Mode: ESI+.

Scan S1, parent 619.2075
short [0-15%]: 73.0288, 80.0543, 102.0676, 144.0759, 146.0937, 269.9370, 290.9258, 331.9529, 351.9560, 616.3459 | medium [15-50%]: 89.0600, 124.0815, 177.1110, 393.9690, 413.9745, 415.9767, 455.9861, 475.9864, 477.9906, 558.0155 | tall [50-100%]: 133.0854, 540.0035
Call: Low-mass fragments fit 89.0600 C4H9O2+, 73.0288 C3H5O2+. Often a marker: 89.0600 (polyethylene glycol unit); isomers are possible. Observed at 5.2 min.

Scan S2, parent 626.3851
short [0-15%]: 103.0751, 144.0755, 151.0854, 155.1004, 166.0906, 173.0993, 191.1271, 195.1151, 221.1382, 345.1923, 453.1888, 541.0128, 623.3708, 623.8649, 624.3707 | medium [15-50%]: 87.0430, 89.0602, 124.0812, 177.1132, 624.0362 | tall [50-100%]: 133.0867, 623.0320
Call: Low-mass fragments fit 133.0867 C6H13O3+, 89.0602 C4H9O2+. Often a marker: 133.0867 (polyethylene glycol unit), 89.0602 (polyethylene glycol unit); isomers are possible. Observed at 5.8 min.

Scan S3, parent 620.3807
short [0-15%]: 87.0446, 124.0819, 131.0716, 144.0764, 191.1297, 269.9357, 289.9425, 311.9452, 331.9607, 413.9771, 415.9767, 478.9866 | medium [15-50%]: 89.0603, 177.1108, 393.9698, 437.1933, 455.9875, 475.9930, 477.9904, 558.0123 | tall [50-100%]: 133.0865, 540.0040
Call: Low-mass fragments fit 144.0764 C5H10N3O2+, 133.0865 C6H13O3+, 89.0603 C4H9O2+, 87.0446 C4H7O2+. Often a marker: 133.0865 (polyethylene glycol unit), 89.0603 (polyethylene glycol unit); isomers are possible. Observed at 5.9 min.

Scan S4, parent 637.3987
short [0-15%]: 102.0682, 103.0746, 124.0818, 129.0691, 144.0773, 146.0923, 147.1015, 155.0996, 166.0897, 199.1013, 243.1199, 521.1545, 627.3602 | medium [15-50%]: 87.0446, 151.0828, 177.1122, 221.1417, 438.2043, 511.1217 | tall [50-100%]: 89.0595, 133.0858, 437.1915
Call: Low-mass fragments fit 146.0923 C5H12N3O2+, 89.0595 C4H9O2+, 87.0446 C4H7O2+. Often a marker: 89.0595 (polyethylene glycol unit); isomers are possible. Observed at 5.9 min.

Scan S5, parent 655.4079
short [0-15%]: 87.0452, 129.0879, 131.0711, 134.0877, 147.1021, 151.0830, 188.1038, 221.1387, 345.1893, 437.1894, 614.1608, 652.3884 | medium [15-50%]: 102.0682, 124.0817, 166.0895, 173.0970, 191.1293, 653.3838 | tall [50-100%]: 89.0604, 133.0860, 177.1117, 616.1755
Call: Low-mass fragments fit 147.1021 C7H15O3+, 131.0711 C6H11O3+, 89.0604 C4H9O2+. Often a marker: 89.0604 (polyethylene glycol unit); isomers are possible. Observed at 6.1 min.

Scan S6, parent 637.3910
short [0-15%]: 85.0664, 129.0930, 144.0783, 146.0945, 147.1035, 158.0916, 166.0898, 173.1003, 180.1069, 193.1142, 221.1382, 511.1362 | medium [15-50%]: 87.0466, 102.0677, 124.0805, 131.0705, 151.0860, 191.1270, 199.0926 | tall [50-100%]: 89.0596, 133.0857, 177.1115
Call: Low-mass fragments fit 131.0705 C6H11O3+, 89.0596 C4H9O2+. Often a marker: 89.0596 (polyethylene glycol unit); isomers are possible. Observed at 6.1 min.

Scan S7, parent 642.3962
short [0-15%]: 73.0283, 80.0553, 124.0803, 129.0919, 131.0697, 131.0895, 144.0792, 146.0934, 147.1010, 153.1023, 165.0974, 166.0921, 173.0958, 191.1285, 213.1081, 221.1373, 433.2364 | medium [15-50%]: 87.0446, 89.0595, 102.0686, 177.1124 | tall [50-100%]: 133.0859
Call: Low-mass fragments fit 129.0919 C7H13O2+, 89.0595 C4H9O2+, 87.0446 C4H7O2+, 73.0283 C3H5O2+. Often a marker: 89.0595 (polyethylene glycol unit); isomers are possible. Observed at 6.2 min.

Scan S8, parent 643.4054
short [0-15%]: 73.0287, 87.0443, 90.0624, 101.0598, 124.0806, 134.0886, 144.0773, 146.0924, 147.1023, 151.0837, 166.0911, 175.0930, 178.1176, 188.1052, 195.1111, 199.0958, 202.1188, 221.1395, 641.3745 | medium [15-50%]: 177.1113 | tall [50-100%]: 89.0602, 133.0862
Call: Low-mass fragments fit 147.1023 C7H15O3+, 146.0924 C5H12N3O2+, 133.0862 C6H13O3+, 101.0598 C5H9O2+, 89.0602 C4H9O2+, 87.0443 C4H7O2+, 73.0287 C3H5O2+. Often a marker: 133.0862 (polyethylene glycol unit), 89.0602 (polyethylene glycol unit); isomers are possible. Observed at 6.2 min.

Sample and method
Organism or sample type: Homo sapiens
Mass spectrometer: maXis
Sample: extract: methanol; material: saliva; treatment: after tooth brushing; time: time point 9
Dataset: SEED - Saliva Metabolomics
